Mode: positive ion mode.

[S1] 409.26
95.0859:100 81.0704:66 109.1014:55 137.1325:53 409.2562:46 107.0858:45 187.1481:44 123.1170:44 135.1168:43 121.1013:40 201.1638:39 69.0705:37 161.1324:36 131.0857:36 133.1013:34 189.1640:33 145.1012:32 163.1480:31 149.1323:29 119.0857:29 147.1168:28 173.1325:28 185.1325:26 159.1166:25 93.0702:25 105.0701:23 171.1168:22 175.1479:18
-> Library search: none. Formula: undetermined. Low-mass fragments fit 173.1325 C13H17+, 171.1168 C13H15+, 163.1480 C12H19+, 161.1324 C12H17+, 159.1166 C12H15+, 149.1323 C11H17+, 147.1168 C11H15+, 145.1012 C11H13+, 137.1325 C10H17+, 131.0857 C10H11+, 119.0857 C9H11+, 109.1014 C8H13+, 107.0858 C8H11+, 105.0701 C8H9+, 95.0859 C7H11+, 93.0702 C7H9+, 81.0704 C6H9+, 69.0705 C5H9+. Observed at 313 s.

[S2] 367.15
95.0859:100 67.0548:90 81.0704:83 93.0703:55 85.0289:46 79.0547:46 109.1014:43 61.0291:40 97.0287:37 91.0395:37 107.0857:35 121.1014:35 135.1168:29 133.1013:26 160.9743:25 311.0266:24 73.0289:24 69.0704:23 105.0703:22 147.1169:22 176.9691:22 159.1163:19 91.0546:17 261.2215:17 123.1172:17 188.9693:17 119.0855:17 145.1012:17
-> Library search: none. Formula: undetermined. Low-mass fragments fit 147.1169 C11H15+, 145.1012 C11H13+, 119.0855 C9H11+, 109.1014 C8H13+, 107.0857 C8H11+, 105.0703 C8H9+, 97.0287 C5H5O2+, 95.0859 C7H11+, 93.0703 C7H9+, 91.0546 C7H7+, 91.0395 C3H7O3+, 85.0289 C4H5O2+, 81.0704 C6H9+, 79.0547 C6H7+, 73.0289 C3H5O2+, 69.0704 C5H9+, 67.0548 C5H7+, 61.0291 C2H5O2+. Commonly read as 91.0546 (benzyl or tropylium), though other structures fit. Observed at 315 s.

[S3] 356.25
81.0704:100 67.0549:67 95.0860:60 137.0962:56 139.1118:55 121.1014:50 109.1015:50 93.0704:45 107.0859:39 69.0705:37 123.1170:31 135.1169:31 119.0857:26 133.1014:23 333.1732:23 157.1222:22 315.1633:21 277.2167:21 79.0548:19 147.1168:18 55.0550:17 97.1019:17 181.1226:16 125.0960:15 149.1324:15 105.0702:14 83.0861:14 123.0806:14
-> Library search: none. Formula: undetermined. Low-mass fragments fit 149.1324 C11H17+, 147.1168 C11H15+, 139.1118 C9H15O+, 137.0962 C9H13O+, 125.0960 C8H13O+, 123.0806 C8H11O+, 119.0857 C9H11+, 109.1015 C8H13+, 107.0859 C8H11+, 105.0702 C8H9+, 97.1019 C7H13+, 95.0860 C7H11+, 93.0704 C7H9+, 83.0861 C6H11+, 81.0704 C6H9+, 79.0548 C6H7+, 69.0705 C5H9+, 67.0549 C5H7+. Observed at 317 s.

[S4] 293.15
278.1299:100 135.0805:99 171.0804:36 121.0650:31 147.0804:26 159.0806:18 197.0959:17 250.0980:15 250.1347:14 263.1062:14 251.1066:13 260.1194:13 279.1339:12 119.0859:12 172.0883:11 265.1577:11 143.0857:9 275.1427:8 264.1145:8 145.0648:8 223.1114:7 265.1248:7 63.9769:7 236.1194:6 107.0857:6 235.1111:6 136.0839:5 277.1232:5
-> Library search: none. Formula: undetermined. Low-mass fragments fit 143.0857 C11H11+, 135.0805 C9H11O+, 121.0650 C8H9O+, 119.0859 C9H11+, 107.0857 C8H11+. Observed at 319 s.

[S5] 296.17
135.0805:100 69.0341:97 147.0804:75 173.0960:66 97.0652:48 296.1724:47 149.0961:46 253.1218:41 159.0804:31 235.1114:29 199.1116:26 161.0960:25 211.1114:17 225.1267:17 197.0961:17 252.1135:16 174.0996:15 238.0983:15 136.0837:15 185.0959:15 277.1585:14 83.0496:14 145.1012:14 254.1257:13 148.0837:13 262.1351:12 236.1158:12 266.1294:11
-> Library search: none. Formula: undetermined. Low-mass fragments fit 97.0652 C6H9O+, 83.0496 C5H7O+, 69.0341 C4H5O+. Observed at 329 s.

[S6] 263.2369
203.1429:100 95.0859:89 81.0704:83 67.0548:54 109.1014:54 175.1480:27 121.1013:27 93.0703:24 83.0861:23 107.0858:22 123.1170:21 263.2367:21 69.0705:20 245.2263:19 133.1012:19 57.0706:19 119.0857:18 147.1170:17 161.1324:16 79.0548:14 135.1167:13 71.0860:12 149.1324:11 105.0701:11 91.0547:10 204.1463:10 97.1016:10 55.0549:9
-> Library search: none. Formula: undetermined. Low-mass fragments fit 161.1324 C12H17+, 149.1324 C11H17+, 147.1170 C11H15+, 119.0857 C9H11+, 109.1014 C8H13+, 107.0858 C8H11+, 105.0701 C8H9+, 97.1016 C7H13+, 95.0859 C7H11+, 93.0703 C7H9+, 91.0547 C7H7+, 83.0861 C6H11+, 81.0704 C6H9+, 79.0548 C6H7+, 71.0860 C5H11+, 69.0705 C5H9+, 67.0548 C5H7+, 57.0706 C4H9+, 55.0549 C4H7+. Observed at 330 s.

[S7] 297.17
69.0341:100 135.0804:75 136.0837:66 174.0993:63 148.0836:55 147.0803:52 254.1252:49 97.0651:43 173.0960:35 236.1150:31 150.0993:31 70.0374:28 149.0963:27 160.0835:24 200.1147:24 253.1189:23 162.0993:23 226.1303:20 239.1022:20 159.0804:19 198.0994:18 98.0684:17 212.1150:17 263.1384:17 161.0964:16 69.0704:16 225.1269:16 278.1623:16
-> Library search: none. Formula: undetermined. Low-mass fragments fit 149.0963 C10H13O+, 135.0804 C9H11O+, 97.0651 C6H9O+, 69.0704 C5H9+, 69.0341 C4H5O+. Observed at 331 s.

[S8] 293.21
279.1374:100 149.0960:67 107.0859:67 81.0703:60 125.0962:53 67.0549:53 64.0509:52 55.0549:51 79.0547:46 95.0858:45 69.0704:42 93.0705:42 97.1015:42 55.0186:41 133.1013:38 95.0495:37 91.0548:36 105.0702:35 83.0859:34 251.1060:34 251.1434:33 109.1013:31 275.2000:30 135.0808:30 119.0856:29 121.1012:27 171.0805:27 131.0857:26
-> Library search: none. Formula: undetermined. Low-mass fragments fit 149.0960 C10H13O+, 135.0808 C9H11O+, 131.0857 C10H11+, 125.0962 C8H13O+, 119.0856 C9H11+, 109.1013 C8H13+, 107.0859 C8H11+, 105.0702 C8H9+, 97.1015 C7H13+, 95.0858 C7H11+, 95.0495 C6H7O+, 93.0705 C7H9+, 91.0548 C7H7+, 83.0859 C6H11+, 81.0703 C6H9+, 79.0547 C6H7+, 69.0704 C5H9+, 67.0549 C5H7+, 55.0549 C4H7+. Commonly read as 91.0548 (benzyl or tropylium), though other structures fit. Observed at 332 s.

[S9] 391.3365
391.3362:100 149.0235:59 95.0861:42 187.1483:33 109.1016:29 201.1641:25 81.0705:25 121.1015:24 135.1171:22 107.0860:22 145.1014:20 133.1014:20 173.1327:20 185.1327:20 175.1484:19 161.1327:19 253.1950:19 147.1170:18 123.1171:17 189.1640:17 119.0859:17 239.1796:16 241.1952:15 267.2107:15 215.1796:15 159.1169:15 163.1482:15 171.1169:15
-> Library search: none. Formula: undetermined. Low-mass fragments fit 173.1327 C13H17+, 171.1169 C13H15+, 163.1482 C12H19+, 161.1327 C12H17+, 159.1169 C12H15+, 147.1170 C11H15+, 145.1014 C11H13+, 119.0859 C9H11+, 109.1016 C8H13+, 107.0860 C8H11+, 95.0861 C7H11+, 81.0705 C6H9+. Observed at 333 s.

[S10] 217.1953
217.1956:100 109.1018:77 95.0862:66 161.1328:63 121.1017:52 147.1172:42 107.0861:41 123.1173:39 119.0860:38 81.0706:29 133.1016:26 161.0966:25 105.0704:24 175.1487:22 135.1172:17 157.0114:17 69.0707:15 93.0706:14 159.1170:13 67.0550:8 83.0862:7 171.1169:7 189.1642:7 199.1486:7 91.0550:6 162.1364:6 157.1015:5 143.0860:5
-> Possibly a dimer of the ion at 109.1018. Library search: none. Formula: undetermined. Low-mass fragments fit 161.1328 C12H17+, 159.1170 C12H15+, 147.1172 C11H15+, 119.0860 C9H11+, 109.1018 C8H13+, 107.0861 C8H11+, 105.0704 C8H9+, 95.0862 C7H11+, 93.0706 C7H9+, 91.0550 C7H7+, 83.0862 C6H11+, 81.0706 C6H9+. Observed at 333 s.

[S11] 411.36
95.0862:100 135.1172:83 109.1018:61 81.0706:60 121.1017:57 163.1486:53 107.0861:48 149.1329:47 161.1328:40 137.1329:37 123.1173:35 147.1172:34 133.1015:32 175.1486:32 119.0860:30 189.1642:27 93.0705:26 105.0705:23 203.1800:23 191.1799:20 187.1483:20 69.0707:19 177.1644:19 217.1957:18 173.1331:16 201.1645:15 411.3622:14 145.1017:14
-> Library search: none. Formula: undetermined. Low-mass fragments fit 173.1331 C13H17+, 163.1486 C12H19+, 161.1328 C12H17+, 149.1329 C11H17+, 147.1172 C11H15+, 145.1017 C11H13+, 137.1329 C10H17+, 119.0860 C9H11+, 109.1018 C8H13+, 107.0861 C8H11+, 105.0705 C8H9+, 95.0862 C7H11+, 93.0705 C7H9+, 81.0706 C6H9+. Observed at 334 s.

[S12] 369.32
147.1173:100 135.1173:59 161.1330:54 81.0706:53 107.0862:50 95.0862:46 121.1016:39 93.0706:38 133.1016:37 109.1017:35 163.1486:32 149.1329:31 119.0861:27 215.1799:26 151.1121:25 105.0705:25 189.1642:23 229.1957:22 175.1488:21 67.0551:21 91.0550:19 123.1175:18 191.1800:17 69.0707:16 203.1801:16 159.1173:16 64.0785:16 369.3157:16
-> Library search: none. Formula: undetermined. Low-mass fragments fit 163.1486 C12H19+, 161.1330 C12H17+, 159.1173 C12H15+, 151.1121 C10H15O+, 149.1329 C11H17+, 147.1173 C11H15+, 119.0861 C9H11+, 109.1017 C8H13+, 107.0862 C8H11+, 105.0705 C8H9+, 95.0862 C7H11+, 93.0706 C7H9+, 91.0550 C7H7+, 81.0706 C6H9+. Commonly read as 91.0550 (benzyl or tropylium), though other structures fit. Observed at 336 s.

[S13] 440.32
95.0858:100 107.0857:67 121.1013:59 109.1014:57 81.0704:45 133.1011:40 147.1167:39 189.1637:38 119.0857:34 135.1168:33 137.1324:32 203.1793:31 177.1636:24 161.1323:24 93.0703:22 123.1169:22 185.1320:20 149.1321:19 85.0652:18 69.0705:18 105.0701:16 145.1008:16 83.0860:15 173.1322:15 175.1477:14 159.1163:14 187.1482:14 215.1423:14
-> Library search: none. Formula: undetermined. Low-mass fragments fit 173.1322 C13H17+, 161.1323 C12H17+, 147.1167 C11H15+, 137.1324 C10H17+, 119.0857 C9H11+, 109.1014 C8H13+, 107.0857 C8H11+, 105.0701 C8H9+, 95.0858 C7H11+, 93.0703 C7H9+, 85.0652 C5H9O+, 83.0860 C6H11+, 81.0704 C6H9+, 69.0705 C5H9+. Observed at 341 s.

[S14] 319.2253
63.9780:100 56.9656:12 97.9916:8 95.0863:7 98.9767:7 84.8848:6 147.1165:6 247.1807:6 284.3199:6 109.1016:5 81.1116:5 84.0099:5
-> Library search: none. Formula: undetermined. Low-mass fragments fit 109.1016 C8H13+, 95.0863 C7H11+. Observed at 341 s.

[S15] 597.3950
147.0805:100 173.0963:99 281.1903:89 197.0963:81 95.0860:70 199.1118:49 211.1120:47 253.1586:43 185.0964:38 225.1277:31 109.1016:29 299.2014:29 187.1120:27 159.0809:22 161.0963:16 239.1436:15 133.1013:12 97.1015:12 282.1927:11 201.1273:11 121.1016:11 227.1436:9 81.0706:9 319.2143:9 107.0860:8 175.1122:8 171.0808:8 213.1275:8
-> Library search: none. Formula: undetermined. Low-mass fragments fit 109.1016 C8H13+, 107.0860 C8H11+, 97.1015 C7H13+, 95.0860 C7H11+, 81.0706 C6H9+. Observed at 343 s.

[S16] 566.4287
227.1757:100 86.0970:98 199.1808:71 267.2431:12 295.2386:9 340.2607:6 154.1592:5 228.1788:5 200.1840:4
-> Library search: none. Formula: undetermined. Low-mass fragments fit 154.1592 C10H20N+, 86.0970 C5H12N+. Commonly read as 86.0970 (leucine or isoleucine immonium), though other structures fit. Observed at 344 s.

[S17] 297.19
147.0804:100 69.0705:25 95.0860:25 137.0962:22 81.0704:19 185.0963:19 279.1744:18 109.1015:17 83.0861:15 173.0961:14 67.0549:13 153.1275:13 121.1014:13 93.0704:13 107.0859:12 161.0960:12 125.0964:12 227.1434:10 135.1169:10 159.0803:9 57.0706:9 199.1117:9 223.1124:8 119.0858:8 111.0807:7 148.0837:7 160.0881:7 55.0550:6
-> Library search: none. Formula: undetermined. Low-mass fragments fit 153.1275 C10H17O+, 137.0962 C9H13O+, 125.0964 C8H13O+, 119.0858 C9H11+, 111.0807 C7H11O+, 109.1015 C8H13+, 107.0859 C8H11+, 95.0860 C7H11+, 93.0704 C7H9+, 83.0861 C6H11+, 81.0704 C6H9+, 69.0705 C5H9+, 67.0549 C5H7+, 57.0706 C4H9+, 55.0550 C4H7+. Observed at 345 s.

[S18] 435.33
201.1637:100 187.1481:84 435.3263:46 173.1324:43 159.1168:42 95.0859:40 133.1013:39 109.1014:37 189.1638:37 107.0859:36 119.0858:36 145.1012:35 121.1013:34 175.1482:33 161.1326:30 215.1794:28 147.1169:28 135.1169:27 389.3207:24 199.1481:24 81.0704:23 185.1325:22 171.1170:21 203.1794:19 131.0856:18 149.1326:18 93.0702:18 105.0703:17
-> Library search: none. Formula: undetermined. Low-mass fragments fit 173.1324 C13H17+, 171.1170 C13H15+, 161.1326 C12H17+, 159.1168 C12H15+, 149.1326 C11H17+, 147.1169 C11H15+, 145.1012 C11H13+, 131.0856 C10H11+, 119.0858 C9H11+, 109.1014 C8H13+, 107.0859 C8H11+, 105.0703 C8H9+, 95.0859 C7H11+, 93.0702 C7H9+, 81.0704 C6H9+. Observed at 360 s.

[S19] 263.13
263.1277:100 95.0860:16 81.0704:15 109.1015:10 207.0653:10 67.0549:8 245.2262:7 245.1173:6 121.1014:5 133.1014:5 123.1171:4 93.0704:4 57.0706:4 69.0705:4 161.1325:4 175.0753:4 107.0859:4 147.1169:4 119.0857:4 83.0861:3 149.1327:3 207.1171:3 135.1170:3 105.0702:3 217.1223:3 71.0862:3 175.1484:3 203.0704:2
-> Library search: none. Formula: undetermined. Low-mass fragments fit 161.1325 C12H17+, 149.1327 C11H17+, 147.1169 C11H15+, 119.0857 C9H11+, 109.1015 C8H13+, 107.0859 C8H11+, 105.0702 C8H9+, 95.0860 C7H11+, 93.0704 C7H9+, 83.0861 C6H11+, 81.0704 C6H9+, 71.0862 C5H11+, 69.0705 C5H9+, 67.0549 C5H7+. Observed at 367 s.

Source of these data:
Organism: Euphorbiaceae
Mass spectrometer: Q-Exactive Plus
Preparation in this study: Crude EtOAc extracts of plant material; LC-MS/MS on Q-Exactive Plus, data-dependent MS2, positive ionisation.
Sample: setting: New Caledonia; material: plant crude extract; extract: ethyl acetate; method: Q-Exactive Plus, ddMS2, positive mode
Title: New Caledonian Euphorbiaceae part2
